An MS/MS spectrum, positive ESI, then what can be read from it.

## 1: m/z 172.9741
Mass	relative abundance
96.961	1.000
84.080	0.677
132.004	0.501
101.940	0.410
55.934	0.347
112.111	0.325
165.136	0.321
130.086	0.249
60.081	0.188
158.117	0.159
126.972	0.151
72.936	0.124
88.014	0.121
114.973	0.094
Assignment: Likely inorganic or metal-containing ion. A better scan would help confirm this. (p = 0.78). Retention 55 s.

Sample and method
Organism: Penicillium atrosanguineum
MS platform: 6545 Q-TOF LC/MS
Study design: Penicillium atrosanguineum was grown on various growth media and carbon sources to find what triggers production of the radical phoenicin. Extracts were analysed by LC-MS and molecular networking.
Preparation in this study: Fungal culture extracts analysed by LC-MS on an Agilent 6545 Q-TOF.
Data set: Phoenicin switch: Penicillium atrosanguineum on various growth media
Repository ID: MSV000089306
